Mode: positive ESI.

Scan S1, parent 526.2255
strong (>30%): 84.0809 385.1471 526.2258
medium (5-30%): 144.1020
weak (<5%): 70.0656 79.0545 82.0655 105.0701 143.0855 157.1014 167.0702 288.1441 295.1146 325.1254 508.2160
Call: Candidate ion formulas, none certain: C29H36NO6S+ 0.78. The first would be C29H35NO6S as [M+H]+. Under C29H36NO6S+: fragments: 385.1471 C22H25O4S+, 325.1254 C20H21O2S+, 144.1020 C7H14NO2+, 84.0809 C5H10N+. Observed at 7.9 min.

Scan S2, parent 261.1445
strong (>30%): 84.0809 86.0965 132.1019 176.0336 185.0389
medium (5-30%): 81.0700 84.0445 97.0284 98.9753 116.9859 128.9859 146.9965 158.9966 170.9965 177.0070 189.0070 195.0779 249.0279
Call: The ion is C11H21N2O5+. This scan alone may not settle the call. Much of the strong signal is not assigned to this ion. Observed at 7.9 min.

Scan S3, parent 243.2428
strong (>30%): 170.1539 [C10H20NO+ loss of C4H11N]
medium (5-30%): 72.0810 [C4H10N+] 81.0700 [C6H9+] 99.0805 [C6H11O+] 100.1120 [C6H14N+] 114.1026 128.1067 [C7H14NO+] 128.1179 129.1021 [C6H13N2O+] 169.1700 [C10H21N2+ loss of C4H10O] 187.1805 [C10H23N2O+ loss of C4H8] 198.1852 [C12H24NO+ loss of C2H7N] 212.1758 226.1915 243.2432 [precursor]
weak (<5%): 84.0809 115.0865 127.1115
Call: Likely formula C14H30N2O ([M+H]+, ion C14H31N2O+). Confidence 0.82. Observed at 8.0 min.
Chance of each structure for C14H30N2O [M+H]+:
- N-(6-aminohexyl)octanamide, CCCCCCCC(=O)NCCCCCCN 0.28
- N-(8-aminooctyl)hexanamide, CCCCCC(=O)NCCCCCCCCN 0.05
- something else 0.67

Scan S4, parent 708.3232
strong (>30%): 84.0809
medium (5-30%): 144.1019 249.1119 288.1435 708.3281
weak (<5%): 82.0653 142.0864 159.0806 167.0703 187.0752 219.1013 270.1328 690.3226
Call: Candidate ion formulas, none certain: C35H50NO14+ 0.49. By mass alone: 144.1019 C7H14NO2+, 84.0809 C5H10N+. Observed at 8.0 min.

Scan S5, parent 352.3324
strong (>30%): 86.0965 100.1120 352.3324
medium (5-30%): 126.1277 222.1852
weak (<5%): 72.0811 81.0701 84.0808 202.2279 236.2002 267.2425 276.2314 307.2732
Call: Candidate ion formulas, none certain: C21H42N3O+ 0.84. The first would be C21H41N3O as [M+H]+. Under C21H42N3O+: assigned ions: 222.1852 C14H24NO+, 126.1277 C8H16N+, 100.1120 C6H14N+, 86.0965 C5H12N+, 84.0808 C5H10N+. Observed at 8.1 min.

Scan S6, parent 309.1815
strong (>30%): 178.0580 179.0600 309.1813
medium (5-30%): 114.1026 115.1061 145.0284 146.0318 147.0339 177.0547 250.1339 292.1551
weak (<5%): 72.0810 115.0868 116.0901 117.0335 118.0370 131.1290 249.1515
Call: Losses from the precursor: NH3 to 292.1551. By mass alone: 114.1026 C5H12N3+, 72.0810 C4H10N+. Observed at 7.8 min.

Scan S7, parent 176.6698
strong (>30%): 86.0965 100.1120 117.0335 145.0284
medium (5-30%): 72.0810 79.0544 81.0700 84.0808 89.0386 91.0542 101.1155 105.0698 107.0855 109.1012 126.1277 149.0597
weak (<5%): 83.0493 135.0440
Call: No confident match or formula. Observed at 8.1 min.

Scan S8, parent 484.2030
strong (>30%): 85.0285 [C4H5O2+] 125.0597 [C7H9O2+] 142.0863 [C7H12NO2+] 160.0969 [C7H14NO3+]
medium (5-30%): 79.0544 [C6H7+] 84.0809 [C5H10N+] 97.0285 [C5H5O2+] 98.0601 [C5H8NO+] 127.0390 [C6H7O3+] 145.0496 [C6H9O4+] 484.2020 [precursor]
weak (<5%): 81.0337 107.0492 109.0285 116.0707 124.0757 304.1383 322.1495 [C13H24NO8+]
Call: Likely formula C19H33NO13 ([M+H]+, ion C19H34NO13+). Confidence 0.72. Observed at 8.0 min.

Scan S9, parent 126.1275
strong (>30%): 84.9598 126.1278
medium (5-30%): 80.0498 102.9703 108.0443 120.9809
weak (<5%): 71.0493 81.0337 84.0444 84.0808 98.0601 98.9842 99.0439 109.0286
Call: Ion formula probably C8H16N+. The call may need more than this one scan. Much of the strong signal is not assigned to this ion. Observed at 8.1 min.

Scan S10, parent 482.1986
strong (>30%): 83.0493 [C5H7O+] 149.0744 [C5H13N2OS+] 352.1360 [C13H26N3O4S2+]
medium (5-30%): 78.0374 [C2H8NS+] 102.0372 [C4H8NS+] 131.0637 [C5H11N2S+] 132.0477 [C5H10NOS+] 142.0687 [C7H12NS+] 154.0862 [C8H12NO2+] 261.1262 289.1036 335.1093 [C13H23N2O4S2+] 464.1885 [C19H34N3O6S2+ loss of H2O]
weak (<5%): 72.0447 84.0810 114.0372 [C5H8NS+] 204.0690 231.1163
Call: Likely formula C19H35N3O7S2 ([M+H]+, ion C19H36N3O7S2+). Confidence 0.87. Observed at 8.0 min.

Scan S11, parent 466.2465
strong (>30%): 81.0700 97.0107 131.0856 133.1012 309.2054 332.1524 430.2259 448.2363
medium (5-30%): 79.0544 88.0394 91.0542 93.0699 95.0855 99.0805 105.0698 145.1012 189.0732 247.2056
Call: Candidate ion formulas, none certain: C21H40NO8S+ 0.51. Under C21H40NO8S+: main product ions: 448.2363 C21H38NO7S+, 430.2259 C21H36NO6S+, 332.1524 C15H26NO5S+, 309.2054 C18H29O4+, 247.2056 C17H27O+, 189.0732 C12H13S+, 145.1012 C11H13+, 133.1012 C10H13+, 131.0856 C10H11+, 105.0698 C8H9+, 99.0805 C6H11O+, 97.0107 C5H5S+, 95.0855 C7H11+, 93.0699 C7H9+, 91.0542 C7H7+, 88.0394 C3H6NO2+, 81.0700 C6H9+, 79.0544 C6H7+. Losses from the precursor: H2O to 448.2363, 2 H2O to 430.2259. Observed at 8.0 min.

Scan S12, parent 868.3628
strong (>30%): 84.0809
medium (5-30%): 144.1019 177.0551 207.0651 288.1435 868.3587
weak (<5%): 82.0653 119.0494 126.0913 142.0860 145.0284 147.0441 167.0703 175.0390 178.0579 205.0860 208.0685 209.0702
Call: By mass alone: 144.1019 C7H14NO2+, 84.0809 C5H10N+. Observed at 7.9 min.

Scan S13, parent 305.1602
strong (>30%): 70.0654 [C4H8N+] 112.0869 [C5H10N3+]
medium (5-30%): 305.1606 [precursor]
weak (<5%): 145.0284 177.0546 [C10H9O3+]
Call: Ion formula probably C15H21N4O3+. Confidence 0.54. Observed at 8.0 min.
Chance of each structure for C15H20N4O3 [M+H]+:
- COc1cc(C=CC(=O)NC2CCCN2C(=N)N)ccc1O (in silico) 0.13
- something else 0.87

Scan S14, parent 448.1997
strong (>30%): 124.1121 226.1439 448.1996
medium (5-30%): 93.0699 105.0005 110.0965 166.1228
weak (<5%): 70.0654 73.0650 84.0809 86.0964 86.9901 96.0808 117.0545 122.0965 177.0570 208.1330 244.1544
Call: Candidate ion formulas, none certain: C20H34NO8S+ 0.82. Under C20H34NO8S+: peaks explained: 244.1544 C12H22NO4+, 226.1439 C12H20NO3+, 166.1228 C10H16NO+, 105.0005 C3H5O2S+, 93.0699 C7H9+. Observed at 7.9 min.

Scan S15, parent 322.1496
strong (>30%): 125.0597 [C7H9O2+] 142.0863 [C7H12NO2+] 160.0969 [C7H14NO3+] 177.0546 [C10H9O3+] 178.0580
medium (5-30%): 72.0810 [C4H10N+] 79.0544 [C6H7+] 85.0285 [C4H5O2+] 98.0600 [C5H8NO+] 128.1182 129.1021 129.1218 145.0284 [C9H5O2+] 146.0317 248.1483 [C11H22NO5+ loss of C2H2O3] 249.1313 305.1678 322.1501 [precursor]
Call: Likely formula C13H23NO8 ([M+H]+, ion C13H24NO8+). Confidence 0.83. Observed at 8.0 min.

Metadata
Species: Solanum lycopersicum
Acquired on: Q Exactive
Sample metadata: extract: methanol-water (1:1); method: Scherzo column, positive ESI, Q Exactive; material: Roots
Data set: Tomato Endophyte Positive Mode
